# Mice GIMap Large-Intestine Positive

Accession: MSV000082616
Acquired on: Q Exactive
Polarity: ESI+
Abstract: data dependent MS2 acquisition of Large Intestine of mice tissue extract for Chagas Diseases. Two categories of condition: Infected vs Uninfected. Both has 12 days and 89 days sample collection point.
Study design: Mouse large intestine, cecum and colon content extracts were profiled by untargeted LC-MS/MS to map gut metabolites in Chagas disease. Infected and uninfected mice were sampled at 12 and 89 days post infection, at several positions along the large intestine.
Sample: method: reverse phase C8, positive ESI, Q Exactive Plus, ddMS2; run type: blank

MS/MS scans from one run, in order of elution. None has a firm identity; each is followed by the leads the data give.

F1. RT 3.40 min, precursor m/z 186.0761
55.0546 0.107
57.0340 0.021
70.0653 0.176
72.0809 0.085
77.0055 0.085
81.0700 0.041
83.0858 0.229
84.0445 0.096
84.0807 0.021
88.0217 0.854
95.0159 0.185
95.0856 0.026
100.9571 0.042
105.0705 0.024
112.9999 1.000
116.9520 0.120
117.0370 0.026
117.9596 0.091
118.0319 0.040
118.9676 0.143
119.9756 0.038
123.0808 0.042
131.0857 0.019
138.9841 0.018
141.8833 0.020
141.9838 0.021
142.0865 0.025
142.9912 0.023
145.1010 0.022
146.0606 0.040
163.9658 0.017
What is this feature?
Ion formula C8H12NO4+; adduct and structure open. This scan alone may not settle the call. Much of the strong signal is not assigned to this ion.

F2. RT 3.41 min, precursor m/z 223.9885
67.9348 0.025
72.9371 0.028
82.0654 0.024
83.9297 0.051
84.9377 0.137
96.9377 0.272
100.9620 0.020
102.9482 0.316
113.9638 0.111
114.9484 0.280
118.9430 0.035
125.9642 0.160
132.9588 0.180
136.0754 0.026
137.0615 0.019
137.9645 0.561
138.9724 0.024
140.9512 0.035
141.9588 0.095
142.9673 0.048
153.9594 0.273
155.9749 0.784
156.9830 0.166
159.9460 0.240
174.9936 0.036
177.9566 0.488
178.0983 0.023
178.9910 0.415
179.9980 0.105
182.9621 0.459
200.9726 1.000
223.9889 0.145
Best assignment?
Likely inorganic or metal-containing ion. (p = 0.80)

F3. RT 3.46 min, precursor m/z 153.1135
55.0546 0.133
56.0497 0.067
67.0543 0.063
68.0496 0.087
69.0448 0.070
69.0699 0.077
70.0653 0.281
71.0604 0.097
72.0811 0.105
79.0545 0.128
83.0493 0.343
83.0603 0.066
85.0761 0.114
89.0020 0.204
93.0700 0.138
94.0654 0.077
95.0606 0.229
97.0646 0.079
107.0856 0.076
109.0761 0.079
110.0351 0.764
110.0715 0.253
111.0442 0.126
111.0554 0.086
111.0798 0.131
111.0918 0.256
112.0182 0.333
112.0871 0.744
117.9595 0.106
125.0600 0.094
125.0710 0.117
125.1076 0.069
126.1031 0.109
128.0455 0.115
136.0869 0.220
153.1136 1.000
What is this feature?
Ion formula C7H13N4+; adduct and structure open. (p = 0.94).
Peak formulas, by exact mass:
  55.0546 = C4H7+ (loss of C3H6N4)
  56.0497 = C3H6N+ (loss of C4H7N3)
  67.0543 = C5H7+ (loss of C2H6N4)
  68.0496 = C4H6N+ (loss of C3H7N3)
  69.0448 = C3H5N2+ (loss of C4H8N2)
  69.0699 = C5H9+ (loss of C2H4N4)
  70.0653 = C4H8N+ (loss of C3H5N3)
  71.0604 = C3H7N2+ (loss of C4H6N2)
  72.0811 = C4H10N+ (loss of C3H3N3)
  83.0603 = C4H7N2+ (loss of C3H6N2)
  85.0761 = C4H9N2+ (loss of C3H4N2)
  94.0654 = C6H8N+ (loss of CH5N3)
  95.0606 = C5H7N2+ (loss of C2H6N2)
  109.0761 = C6H9N2+ (loss of CH4N2)
  110.0715 = C5H8N3+ (loss of C2H5N)
  111.0918 = C6H11N2+ (loss of CH2N2)
  112.0871 = C5H10N3+ (loss of C2H3N)
  126.1031 = C6H12N3+ (loss of HCN)
  136.0869 = C7H10N3+ (loss of NH3)
  153.1136 = precursor
